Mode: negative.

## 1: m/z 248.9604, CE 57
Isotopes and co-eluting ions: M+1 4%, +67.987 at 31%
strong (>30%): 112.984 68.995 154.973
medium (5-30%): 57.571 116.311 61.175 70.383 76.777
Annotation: Reads as inorganic or metal-containing ion. It comes off at 2.7 min.

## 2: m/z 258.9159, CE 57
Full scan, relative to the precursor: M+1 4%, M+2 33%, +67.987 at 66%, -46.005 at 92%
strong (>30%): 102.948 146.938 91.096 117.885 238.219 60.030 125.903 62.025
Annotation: Reads as inorganic or metal-containing ion. This scan alone may not settle the call. It comes off at 2.7 min.

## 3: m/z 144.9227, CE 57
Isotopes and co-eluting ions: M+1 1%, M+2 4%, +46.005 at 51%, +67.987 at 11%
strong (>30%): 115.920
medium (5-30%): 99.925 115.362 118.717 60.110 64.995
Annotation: Reads as inorganic or metal-containing ion. It comes off at 2.7 min.

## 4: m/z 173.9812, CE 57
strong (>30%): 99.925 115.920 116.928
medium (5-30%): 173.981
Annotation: Reads as inorganic or metal-containing ion. The spectrum may be mixed. It comes off at 2.7 min.

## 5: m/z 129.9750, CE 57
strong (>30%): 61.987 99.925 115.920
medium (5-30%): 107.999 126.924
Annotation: Reads as inorganic or metal-containing ion. The spectrum may be mixed. It comes off at 2.6 min.

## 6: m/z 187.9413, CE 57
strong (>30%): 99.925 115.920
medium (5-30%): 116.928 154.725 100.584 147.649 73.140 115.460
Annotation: Reads as inorganic or metal-containing ion. It comes off at 2.8 min.

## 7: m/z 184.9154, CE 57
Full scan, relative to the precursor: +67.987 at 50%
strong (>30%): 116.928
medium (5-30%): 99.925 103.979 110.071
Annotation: Reads as inorganic or metal-containing ion. It comes off at 2.6 min.

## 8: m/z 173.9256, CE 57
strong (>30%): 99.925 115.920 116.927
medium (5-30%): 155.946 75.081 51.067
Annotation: Reads as metal adduct ion. It comes off at 2.7 min.

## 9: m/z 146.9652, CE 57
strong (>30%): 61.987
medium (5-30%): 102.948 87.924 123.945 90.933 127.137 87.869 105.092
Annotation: Reads as inorganic or metal-containing ion. This scan alone may not settle the call. It comes off at 2.7 min.

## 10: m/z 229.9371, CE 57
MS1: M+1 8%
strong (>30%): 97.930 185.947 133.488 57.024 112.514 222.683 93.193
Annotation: Reads as inorganic or metal-containing ion. This scan alone may not settle the call. It comes off at 2.7 min.

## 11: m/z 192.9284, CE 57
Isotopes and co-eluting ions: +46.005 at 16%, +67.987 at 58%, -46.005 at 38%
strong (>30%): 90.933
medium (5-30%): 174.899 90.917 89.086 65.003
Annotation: Reads as inorganic or metal-containing ion. It comes off at 2.6 min.

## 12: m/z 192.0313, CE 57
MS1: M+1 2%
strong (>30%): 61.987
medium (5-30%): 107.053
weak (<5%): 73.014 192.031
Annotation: Reads as inorganic or metal-containing ion. This scan alone may not settle the call. It comes off at 2.8 min.

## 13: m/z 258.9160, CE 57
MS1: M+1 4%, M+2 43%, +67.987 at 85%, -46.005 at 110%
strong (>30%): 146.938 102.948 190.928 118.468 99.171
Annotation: Reads as inorganic or metal-containing ion. It comes off at 2.6 min.

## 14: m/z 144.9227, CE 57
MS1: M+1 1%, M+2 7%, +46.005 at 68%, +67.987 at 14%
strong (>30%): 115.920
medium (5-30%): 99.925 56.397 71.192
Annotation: Reads as inorganic or metal-containing ion. It comes off at 2.8 min.

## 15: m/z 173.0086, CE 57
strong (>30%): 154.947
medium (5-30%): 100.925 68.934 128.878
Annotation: Reads as inorganic or metal-containing ion. The spectrum may be mixed. It comes off at 2.6 min.

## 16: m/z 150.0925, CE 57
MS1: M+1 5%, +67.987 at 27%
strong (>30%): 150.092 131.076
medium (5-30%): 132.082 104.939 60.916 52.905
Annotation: Best ion formula, uncertain: C9H12NO-. It comes off at 2.8 min.

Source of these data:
Instrument: Thermo Q Exactive HF hybrid Orbitrap
Study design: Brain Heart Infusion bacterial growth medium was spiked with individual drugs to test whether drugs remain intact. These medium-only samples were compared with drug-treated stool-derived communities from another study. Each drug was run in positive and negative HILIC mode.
Sample: run type: blank
Data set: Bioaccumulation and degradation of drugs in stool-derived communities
